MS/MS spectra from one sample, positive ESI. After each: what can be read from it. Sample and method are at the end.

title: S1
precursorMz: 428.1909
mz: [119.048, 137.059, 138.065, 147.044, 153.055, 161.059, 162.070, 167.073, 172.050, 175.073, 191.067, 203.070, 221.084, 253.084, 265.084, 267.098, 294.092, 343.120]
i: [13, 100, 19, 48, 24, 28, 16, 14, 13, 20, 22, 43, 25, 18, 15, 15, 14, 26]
Ion formula C20H30NO9+; adduct and structure open. A better scan would help confirm this. RT 1.4 min.
Peak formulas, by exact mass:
  m/z 265.084 C17H13O3+
  m/z 221.084 C15H11NO+•
  m/z 203.070 C12H11O3+
  m/z 167.073 C12H9N+•
  m/z 161.059 C10H9O2+
  m/z 153.055 C8H9O3+
  m/z 147.044 C9H7O2+
  m/z 137.059 C8H9O2+

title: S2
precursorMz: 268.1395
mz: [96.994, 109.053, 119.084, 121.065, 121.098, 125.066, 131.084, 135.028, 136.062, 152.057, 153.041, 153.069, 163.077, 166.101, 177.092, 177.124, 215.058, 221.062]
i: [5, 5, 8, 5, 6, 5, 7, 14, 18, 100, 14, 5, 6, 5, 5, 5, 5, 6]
Formula: undetermined. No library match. RT 1.7 min.

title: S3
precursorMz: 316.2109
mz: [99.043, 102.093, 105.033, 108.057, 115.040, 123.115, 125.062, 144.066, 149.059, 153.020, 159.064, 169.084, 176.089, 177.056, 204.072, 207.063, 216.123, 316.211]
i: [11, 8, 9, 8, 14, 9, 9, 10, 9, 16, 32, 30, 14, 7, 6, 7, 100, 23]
Tentative composition C16H30NO5+. RT 1.5 min.
Peak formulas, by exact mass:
  m/z 316.211 precursor
  m/z 216.123 C10H18NO4+
  m/z 159.064 C7H11O4+
  m/z 149.059 C9H9O2+
  m/z 144.066 C6H10NO3+
  m/z 115.040 C5H7O3+
  m/z 105.033 C7H5O+
  m/z 99.043 C5H7O2+
Possible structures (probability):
  COC(=O)CCC(=O)OCCN1C(C)(C)CC(O)CC1(C)C as [M+H]+: 0.18
  C=C(CC(=O)OC)OOCCN1C(C)(C)CC(O)CC1(C)C as [M+H]+: 0.04
  Artemether, COC1OC2OC3(C)CCC4C(C)CCC(C1C)C24OO3 as [M+NH4]+: 0.04
  COC(=O)CCC(=O)OCCN1C(C)(C)CCC(O)C1(C)C as [M+H]+: 0.03
  other: 0.71

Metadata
Source: Acer (maple)
Mass spectrometer: maXis
Study design: Deconstruction of a lab-maintained Atta texana fungus garden into maple leaves, garden layers (top to bottom) and trash sections to map molecular changes as plant substrate is predigested. Extracts were profiled by LC-MS/MS.
Material: maple leaves
Extract: DCM:MeOH 2:1
Method: maXis Q-TOF, C18, positive ESI
Data set: 3DAtta texana fungus garden
